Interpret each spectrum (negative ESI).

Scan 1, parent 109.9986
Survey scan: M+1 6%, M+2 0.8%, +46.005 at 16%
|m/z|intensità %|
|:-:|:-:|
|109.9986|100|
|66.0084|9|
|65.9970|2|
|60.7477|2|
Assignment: Reads as inorganic or metal-containing ion. A better scan would help confirm this. Confidence 0.78. Retention 10.7 min. CE 30.

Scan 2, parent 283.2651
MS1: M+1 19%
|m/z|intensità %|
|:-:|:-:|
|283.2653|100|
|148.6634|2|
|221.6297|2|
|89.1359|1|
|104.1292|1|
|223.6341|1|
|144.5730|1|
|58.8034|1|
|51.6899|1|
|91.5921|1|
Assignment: Ion formula probably C18H35O2-. A better scan would help confirm this. Retention 12.6 min. CE 30.

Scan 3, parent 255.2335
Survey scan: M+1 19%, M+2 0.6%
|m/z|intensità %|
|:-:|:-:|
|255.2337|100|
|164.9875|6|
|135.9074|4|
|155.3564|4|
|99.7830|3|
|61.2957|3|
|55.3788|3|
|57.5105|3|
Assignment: Ion formula probably C16H31O2-. A better scan would help confirm this. Retention 11.1 min. CE 30.

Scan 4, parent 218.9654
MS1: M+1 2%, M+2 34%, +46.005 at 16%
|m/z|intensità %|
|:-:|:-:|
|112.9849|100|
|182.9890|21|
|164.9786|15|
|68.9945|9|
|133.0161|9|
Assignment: Reads as inorganic or metal-containing ion. Confidence 0.80. Retention 11.8 min. CE 30.

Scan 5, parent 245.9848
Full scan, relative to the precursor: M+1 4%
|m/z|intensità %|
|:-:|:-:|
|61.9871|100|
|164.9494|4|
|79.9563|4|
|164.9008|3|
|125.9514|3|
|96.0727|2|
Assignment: Reads as inorganic or metal-containing ion. Confidence 0.65. Retention 12.5 min. CE 30.

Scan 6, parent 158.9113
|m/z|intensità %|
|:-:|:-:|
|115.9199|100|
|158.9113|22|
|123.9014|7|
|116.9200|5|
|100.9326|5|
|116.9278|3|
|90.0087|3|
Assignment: Reads as inorganic or metal-containing ion. Confidence 0.80. The spectrum may be mixed. Retention 13.5 min. CE 30.

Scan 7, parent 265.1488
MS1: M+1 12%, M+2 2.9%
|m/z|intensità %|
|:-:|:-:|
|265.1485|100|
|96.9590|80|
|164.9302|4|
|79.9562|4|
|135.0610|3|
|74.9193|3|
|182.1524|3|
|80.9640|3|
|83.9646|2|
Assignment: Composition C12H25O4S-; not identified further. A better scan would help confirm this. Retention 13.4 min. CE 30.

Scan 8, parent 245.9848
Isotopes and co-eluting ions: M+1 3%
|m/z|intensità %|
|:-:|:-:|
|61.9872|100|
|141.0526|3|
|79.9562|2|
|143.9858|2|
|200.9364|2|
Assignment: Reads as inorganic or metal-containing ion. Confidence 0.65. Retention 12.1 min. CE 30.

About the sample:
Species: Homo sapiens
Acquired on: Thermo Q Exactive Orbitrap
This injection: strain: 5637 bladder cancer cell line; time: 24 h; material: cultured cells; method: negative mode, reversed phase; chromatography: Reversed phase; Acquity UPLC HSS T3 (150 x 2.1mm,1.8um); treatment: Hypoxia plus glucose restriction
Study: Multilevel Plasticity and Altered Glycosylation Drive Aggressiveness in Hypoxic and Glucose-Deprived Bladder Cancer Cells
